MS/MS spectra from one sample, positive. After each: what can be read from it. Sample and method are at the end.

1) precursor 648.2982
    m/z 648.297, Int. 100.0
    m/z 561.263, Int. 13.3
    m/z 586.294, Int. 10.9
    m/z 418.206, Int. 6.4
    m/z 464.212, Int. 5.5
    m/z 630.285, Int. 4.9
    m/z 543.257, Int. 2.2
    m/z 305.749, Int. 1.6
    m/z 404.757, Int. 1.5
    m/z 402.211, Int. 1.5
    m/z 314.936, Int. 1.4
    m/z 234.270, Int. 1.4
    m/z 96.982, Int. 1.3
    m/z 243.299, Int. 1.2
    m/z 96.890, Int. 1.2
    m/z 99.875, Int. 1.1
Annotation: Tentative composition C27H43N7NaO10+. Confidence 0.66. tR 70 s.
Annotated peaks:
  m/z 648.297 C27H43N7NaO10+ precursor
  m/z 630.285 C27H41N7NaO9+ loss of H2O
  m/z 561.263 C24H38N6NaO8+ loss of C3H5NO2
  m/z 543.257 C26H35N6O7+
  m/z 464.212 C19H31N5NaO7+

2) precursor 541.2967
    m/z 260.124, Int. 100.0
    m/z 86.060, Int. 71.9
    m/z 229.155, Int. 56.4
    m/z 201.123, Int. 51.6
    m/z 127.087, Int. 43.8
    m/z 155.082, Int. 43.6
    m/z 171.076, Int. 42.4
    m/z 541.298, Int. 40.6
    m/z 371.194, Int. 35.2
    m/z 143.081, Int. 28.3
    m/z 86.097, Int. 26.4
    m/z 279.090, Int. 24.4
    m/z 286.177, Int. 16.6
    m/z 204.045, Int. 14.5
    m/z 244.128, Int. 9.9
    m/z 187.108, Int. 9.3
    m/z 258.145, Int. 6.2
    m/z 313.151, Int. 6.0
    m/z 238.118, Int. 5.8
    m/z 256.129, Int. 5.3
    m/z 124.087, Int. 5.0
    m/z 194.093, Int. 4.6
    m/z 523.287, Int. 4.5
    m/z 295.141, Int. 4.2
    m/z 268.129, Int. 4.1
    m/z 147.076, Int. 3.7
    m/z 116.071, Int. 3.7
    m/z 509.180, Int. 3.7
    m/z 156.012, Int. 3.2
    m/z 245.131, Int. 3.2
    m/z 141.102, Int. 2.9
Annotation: Likely formula C24H40N6O8 ([M+H]+, ion C24H41N6O8+). A better scan would help confirm this. Confidence 0.84. tR 118 s.
Annotated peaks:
  m/z 541.298 C24H41N6O8+ precursor
  m/z 523.287 C24H39N6O7+ loss of H2O
  m/z 371.194 C16H27N4O6+
  m/z 313.151 C13H21N4O5+
  m/z 295.141 C13H19N4O4+
  m/z 286.177 C13H24N3O4+
  m/z 268.129 C12H18N3O4+
  m/z 260.124 C10H18N3O5+
  m/z 258.145 C11H20N3O4+
  m/z 256.129 C11H18N3O4+
  m/z 244.128 C10H18N3O4+
  m/z 238.118 C11H16N3O3+
  m/z 229.155 C11H21N2O3+
  m/z 201.123 C9H17N2O3+
  m/z 194.093 C9H12N3O2+
  m/z 187.108 C8H15N2O3+
  m/z 171.076 C7H11N2O3+
  m/z 143.081 C6H11N2O2+
  m/z 127.087 C6H11N2O+
  m/z 124.087 C6H10N3+
  m/z 86.097 C5H12N+
  m/z 86.060 C4H8NO+

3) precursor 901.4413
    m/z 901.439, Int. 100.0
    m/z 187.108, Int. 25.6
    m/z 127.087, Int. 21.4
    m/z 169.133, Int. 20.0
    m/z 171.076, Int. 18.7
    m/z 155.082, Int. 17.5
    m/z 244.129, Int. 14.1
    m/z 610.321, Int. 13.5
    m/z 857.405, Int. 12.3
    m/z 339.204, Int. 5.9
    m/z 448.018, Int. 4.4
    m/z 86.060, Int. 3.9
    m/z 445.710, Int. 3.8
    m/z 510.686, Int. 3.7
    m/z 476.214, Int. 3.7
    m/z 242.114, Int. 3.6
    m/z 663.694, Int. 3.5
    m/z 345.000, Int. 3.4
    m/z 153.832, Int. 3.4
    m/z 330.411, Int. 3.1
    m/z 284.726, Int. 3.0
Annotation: Fragments with one fitting formula: 171.076 C7H11N2O3+, 169.133 C9H17N2O+, 127.087 C6H11N2O+, 86.060 C4H8NO+. tR 122 s.

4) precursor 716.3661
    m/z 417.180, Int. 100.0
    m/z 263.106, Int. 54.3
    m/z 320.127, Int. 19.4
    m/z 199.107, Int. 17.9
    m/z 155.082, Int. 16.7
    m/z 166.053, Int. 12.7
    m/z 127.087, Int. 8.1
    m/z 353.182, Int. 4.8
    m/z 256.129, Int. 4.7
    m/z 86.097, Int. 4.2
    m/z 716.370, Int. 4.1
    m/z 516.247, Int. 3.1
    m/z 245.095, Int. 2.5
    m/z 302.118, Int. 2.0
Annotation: Fragments with one fitting formula: 127.087 C6H11N2O+. tR 125 s.

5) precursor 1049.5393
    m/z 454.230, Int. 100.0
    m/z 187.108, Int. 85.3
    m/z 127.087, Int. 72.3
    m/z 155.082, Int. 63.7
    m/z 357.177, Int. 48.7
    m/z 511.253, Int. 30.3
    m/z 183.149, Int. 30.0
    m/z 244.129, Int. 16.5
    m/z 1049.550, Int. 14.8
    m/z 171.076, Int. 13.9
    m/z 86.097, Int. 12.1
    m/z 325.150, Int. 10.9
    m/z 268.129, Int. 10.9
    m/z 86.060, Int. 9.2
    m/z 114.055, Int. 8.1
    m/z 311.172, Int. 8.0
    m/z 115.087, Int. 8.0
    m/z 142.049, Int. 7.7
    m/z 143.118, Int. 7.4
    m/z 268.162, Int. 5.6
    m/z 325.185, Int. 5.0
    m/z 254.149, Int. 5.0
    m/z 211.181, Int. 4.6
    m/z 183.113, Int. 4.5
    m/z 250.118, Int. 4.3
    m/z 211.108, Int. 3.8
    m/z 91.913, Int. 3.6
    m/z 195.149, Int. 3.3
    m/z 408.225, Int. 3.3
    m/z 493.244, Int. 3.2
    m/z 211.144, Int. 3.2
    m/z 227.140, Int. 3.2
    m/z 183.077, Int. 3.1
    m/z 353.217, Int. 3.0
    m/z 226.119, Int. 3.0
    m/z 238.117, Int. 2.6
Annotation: Fragments with one fitting formula: 171.076 C7H11N2O3+, 143.118 C7H15N2O+, 142.049 C6H8NO3+, 127.087 C6H11N2O+, 115.087 C5H11N2O+, 114.055 C5H8NO2+, 86.097 C5H12N+, 86.060 C4H8NO+. tR 143 s.

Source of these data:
Source: Bacillus
MS platform: Q Exactive
Preparation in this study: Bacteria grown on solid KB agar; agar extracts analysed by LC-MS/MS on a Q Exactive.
Time: 48 h
Data set: Pseud Bac interaction
MassIVE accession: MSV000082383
